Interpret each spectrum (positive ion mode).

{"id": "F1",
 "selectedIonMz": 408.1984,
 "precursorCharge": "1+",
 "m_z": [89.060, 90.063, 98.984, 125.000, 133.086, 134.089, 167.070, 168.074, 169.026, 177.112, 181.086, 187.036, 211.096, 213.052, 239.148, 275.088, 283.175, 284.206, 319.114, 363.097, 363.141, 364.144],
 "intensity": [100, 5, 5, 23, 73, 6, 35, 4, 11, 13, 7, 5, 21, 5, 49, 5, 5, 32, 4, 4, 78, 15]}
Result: Tentative formulas, best first: C19H31NNaO7+ 0.16. Precursor loses C2H7N to 363.141. Small ions: 89.060 C4H9O2+. Often a marker: 89.060 (polyethylene glycol unit); isomers are possible. Retention 0.6 min.

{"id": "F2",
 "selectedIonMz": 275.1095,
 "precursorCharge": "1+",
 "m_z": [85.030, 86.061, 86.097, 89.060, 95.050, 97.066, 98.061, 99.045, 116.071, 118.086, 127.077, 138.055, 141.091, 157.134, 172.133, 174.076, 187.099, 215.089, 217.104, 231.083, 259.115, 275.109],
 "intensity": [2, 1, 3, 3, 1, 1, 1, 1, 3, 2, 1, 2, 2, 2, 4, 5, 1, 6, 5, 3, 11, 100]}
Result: Precursor loses C2H4O2 to 215.089. Small ions: 138.055 C7H8NO2+, 116.071 C5H10NO2+, 89.060 C4H9O2+. Often a marker: 89.060 (polyethylene glycol unit); isomers are possible. Retention 0.6 min.

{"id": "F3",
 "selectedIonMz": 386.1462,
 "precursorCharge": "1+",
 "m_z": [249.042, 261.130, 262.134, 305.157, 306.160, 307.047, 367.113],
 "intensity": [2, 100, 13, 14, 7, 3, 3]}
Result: Tentative formulas, best first: C12H31NNaO7P2+ 0.09. Retention 0.7 min.

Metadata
Source given for the study: drinking fountain
MS platform: Q Exactive
Preparation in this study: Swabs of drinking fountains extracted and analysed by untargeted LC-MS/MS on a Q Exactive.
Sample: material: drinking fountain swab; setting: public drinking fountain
Data set: Wide MS Course Human Habitat Group 5
